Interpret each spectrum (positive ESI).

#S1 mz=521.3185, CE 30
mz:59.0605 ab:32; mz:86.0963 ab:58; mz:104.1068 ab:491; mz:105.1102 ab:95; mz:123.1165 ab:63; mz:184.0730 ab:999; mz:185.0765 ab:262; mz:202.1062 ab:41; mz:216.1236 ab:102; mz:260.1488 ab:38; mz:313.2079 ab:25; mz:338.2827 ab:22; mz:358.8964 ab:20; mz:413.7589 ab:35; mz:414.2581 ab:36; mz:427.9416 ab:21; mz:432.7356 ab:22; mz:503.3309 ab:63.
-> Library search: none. No confident formula. Low-mass fragments fit 123.1165 C9H15+, 104.1068 C5H14NO+, 86.0963 C5H12N+. The spectrum may be mixed. RT = 143 s

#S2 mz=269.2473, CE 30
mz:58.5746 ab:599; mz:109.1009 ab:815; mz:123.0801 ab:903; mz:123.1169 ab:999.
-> Ion formula C17H33O2+; adduct and structure open. The spectrum may be mixed. RT = 159 s.
Candidates for C17H32O2 [M+H]+, with the chance of each: 4-[3-(4-hydroxycyclohexyl)pentan-3-yl]cyclohexan-1-ol, CCC(CC)(C1CCC(O)CC1)C1CCC(O)CC1 9%; 2,4-Heptadecanedione, CCCCCCCCCCCCCC(=O)CC(C)=O 6%; CC1(O)CCC(C(C)(C)C2CCC(C)(O)CC2)CC1 3%; none of these 82%
Fragment ions: 109.1009: C8H13+ (C9H20O2 lost); 123.0801: C8H11O+ (C9H22O lost); 123.1169: C9H15+ (C8H18O2 lost)

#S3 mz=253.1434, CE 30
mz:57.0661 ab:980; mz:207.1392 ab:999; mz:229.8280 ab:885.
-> Best ion formula, uncertain: C14H21O4+. A better scan would help confirm this. The spectrum may be mixed. RT = 154 s

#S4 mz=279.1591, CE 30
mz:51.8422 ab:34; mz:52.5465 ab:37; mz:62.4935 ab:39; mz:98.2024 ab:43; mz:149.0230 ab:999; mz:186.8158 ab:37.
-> Ion formula C16H23O4+; adduct and structure open. Likely class: Benzene and substituted derivatives. A better scan would help confirm this. The spectrum may be mixed. RT = 143 s.
Candidates for C16H22O4 [M+H]+, with the chance of each: Dibutyl phthalate, CCCCOC(=O)c1ccccc1C(=O)OCCCC 29%; Diisobutyl phthalate, CC(C)COC(=O)c1ccccc1C(=O)OCC(C)C 7%; Octyl hydrogen phthalate, CCCCCCCCOC(=O)c1ccccc1C(=O)O 5%; Butyl isobutyl phthalate, CCCCOC(=O)c1ccccc1C(=O)OCC(C)C 3%; none of these 56%
Fragment ions: 149.0230: C8H5O3+ (C8H18O lost)

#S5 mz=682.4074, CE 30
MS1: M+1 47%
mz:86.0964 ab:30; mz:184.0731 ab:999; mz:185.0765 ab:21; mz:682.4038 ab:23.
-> A weak lead: PS 30:4, C36H62NO10P, [M+H-H2O]+. A better scan would help confirm this. RT = 147 s.
Fragment ions: 184.0731: C5H15NO4P+; 682.4038: C36H61NO9P+ precursor

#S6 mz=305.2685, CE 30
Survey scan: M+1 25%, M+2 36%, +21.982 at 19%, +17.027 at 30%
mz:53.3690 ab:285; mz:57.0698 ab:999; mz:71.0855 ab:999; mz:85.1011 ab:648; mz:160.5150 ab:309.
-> C17H37O4+; most likely C17H36O4 as [M+H]+. No structure assigned. RT = 145 s.
Candidates for C17H36O4 [M+H]+, with the chance of each: 2-[2-(2-undecoxyethoxy)ethoxy]ethanol, CCCCCCCCCCCOCCOCCOCCO 13%; 2-[2-[2-(8-methyldecoxy)ethoxy]ethoxy]ethanol, CCC(C)CCCCCCCOCCOCCOCCO 7%; none of these 80%
Fragment ions: 57.0698: C4H9+; 71.0855: C5H11+; 85.1011: C6H13+

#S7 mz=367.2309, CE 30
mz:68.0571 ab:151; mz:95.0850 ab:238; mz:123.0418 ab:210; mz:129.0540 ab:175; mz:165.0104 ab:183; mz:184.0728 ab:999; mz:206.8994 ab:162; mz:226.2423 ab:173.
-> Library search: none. No confident formula. Low-mass fragments fit 129.0540 C6H9O3+, 95.0850 C7H11+. The spectrum may be mixed. RT = 146 s

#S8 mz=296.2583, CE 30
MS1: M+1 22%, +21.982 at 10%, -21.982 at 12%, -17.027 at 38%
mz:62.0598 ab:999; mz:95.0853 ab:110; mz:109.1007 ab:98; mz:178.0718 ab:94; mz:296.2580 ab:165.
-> A weak lead: NAE 16:2, C18H33NO2, [M+H]+. RT = 147 s.
Fragment ions: 62.0598: C2H8NO+; 95.0853: C7H11+; 109.1007: C8H13+ (C10H21NO2 lost); 296.2580: C18H34NO2+ precursor

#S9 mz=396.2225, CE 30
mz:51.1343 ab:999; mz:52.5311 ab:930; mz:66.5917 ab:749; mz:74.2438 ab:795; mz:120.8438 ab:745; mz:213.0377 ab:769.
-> Best ion formula, uncertain: C17H34NO9+. This ion alone may not settle the call. Some main peaks are unassigned, so the spectrum may be mixed. The spectrum may be mixed. RT = 145 s

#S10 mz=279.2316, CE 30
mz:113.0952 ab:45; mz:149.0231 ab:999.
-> Ion formula C18H31O2+; adduct and structure open. A better scan would help confirm this. Some main peaks are unassigned, so the spectrum may be mixed. The spectrum may be mixed. RT = 145 s

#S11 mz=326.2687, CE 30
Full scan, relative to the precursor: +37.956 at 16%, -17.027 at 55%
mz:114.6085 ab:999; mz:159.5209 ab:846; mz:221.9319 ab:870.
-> Best ion formula, uncertain: C19H36NO3+. A better scan would help confirm this. Some main peaks are unassigned, so the spectrum may be mixed. RT = 138 s

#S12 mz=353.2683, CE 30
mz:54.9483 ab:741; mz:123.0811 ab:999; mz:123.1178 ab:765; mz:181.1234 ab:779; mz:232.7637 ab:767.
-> Ion formula C21H37O4+; adduct and structure open. A better scan would help confirm this. The spectrum may be mixed. RT = 139 s

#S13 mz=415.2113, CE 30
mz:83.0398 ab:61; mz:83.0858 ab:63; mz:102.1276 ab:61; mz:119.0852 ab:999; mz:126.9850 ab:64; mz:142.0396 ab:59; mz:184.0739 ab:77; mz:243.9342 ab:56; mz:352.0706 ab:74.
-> Best ion formula, uncertain: C24H31O6+. The spectrum may be mixed. RT = 143 s.
Candidates, with the chance of each: Schizandrin, COc1cc2c(c(OC)c1OC)-c1c(cc(OC)c(OC)c1OC)CC(C)(O)C(C)C2 as [M+H-H2O]+ 26%; Dimethyldibenzylidene sorbitol, Cc1ccc(C2OC3COC(c4ccc(C)c(C)c4)OC3C(C(O)CO)O2)cc1C as [M+H]+ 3%; none of these 71%
Fragment ions: 83.0858: C6H11+; 119.0852: C9H11+

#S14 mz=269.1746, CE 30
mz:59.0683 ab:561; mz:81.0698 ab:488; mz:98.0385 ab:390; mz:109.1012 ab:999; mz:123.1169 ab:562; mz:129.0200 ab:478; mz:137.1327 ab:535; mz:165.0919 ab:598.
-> Best ion formula, uncertain: C15H25O4+. The spectrum may be mixed. RT = 156 s.
Fragment ions: 81.0698: C6H9+ (C9H16O4 lost); 109.1012: C8H13+ (C7H12O4 lost); 123.1169: C9H15+ (C6H10O4 lost); 137.1327: C10H17+ (C5H8O4 lost)

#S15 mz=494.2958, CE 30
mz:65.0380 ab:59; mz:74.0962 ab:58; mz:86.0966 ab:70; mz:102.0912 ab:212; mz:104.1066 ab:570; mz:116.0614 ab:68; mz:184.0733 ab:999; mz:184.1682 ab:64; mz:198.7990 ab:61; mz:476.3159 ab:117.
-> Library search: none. No confident formula. Low-mass fragments fit 104.1066 C5H14NO+, 102.0912 C5H12NO+, 86.0966 C5H12N+, 74.0962 C4H12N+, 65.0380 C5H5+. The spectrum may be mixed. RT = 139 s

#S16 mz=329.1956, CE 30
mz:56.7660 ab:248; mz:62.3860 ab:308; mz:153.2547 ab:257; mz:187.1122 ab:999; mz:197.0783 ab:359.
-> Best ion formula, uncertain: C17H29O6+. This ion alone may not settle the call. Some main peaks are unassigned, so the spectrum may be mixed. The spectrum may be mixed. RT = 153 s

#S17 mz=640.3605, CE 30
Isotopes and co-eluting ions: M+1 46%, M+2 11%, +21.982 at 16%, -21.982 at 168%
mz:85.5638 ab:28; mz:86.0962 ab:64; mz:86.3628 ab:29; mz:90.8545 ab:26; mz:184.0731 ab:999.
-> Ion formula C31H56NNaO9P+; adduct and structure open. Likely class: Glycerophospholipids. This ion alone may not settle the call. RT = 148 s.
Fragment ions: 86.0962: C5H12N+

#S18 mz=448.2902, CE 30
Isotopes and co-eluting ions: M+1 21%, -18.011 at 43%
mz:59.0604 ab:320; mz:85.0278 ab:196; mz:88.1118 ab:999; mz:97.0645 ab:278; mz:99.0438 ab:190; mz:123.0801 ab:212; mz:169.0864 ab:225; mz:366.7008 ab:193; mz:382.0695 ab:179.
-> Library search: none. No confident formula. Low-mass fragments fit 123.0801 C8H11O+, 99.0438 C5H7O2+, 97.0645 C6H9O+, 88.1118 C5H14N+, 85.0278 C4H5O2+, 59.0604 C2H7N2+. RT = 157 s

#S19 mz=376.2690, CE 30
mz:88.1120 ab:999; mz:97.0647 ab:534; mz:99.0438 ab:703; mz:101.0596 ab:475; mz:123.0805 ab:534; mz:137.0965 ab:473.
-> Best ion formula, uncertain: C19H38NO6+. The spectrum may be mixed. RT = 145 s.
Fragment ions: 88.1120: C5H14N+; 97.0647: C6H9O+; 99.0438: C5H7O2+; 101.0596: C5H9O2+; 123.0805: C8H11O+; 137.0965: C9H13O+

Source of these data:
Source: Caenorhabditis elegans
Mass spectrometer: Thermo Orbitrap ID-X Tribrid
Study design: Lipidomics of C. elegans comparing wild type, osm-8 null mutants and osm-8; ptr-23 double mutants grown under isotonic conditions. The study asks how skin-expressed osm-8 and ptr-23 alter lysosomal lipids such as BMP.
Material: whole worms (day 1 adults)
Genotype: wild type
Method: positive mode lipidomics, C18
Time: day 1 adult
Medium: NGM plates with OP50, 51 mM NaCl
Title: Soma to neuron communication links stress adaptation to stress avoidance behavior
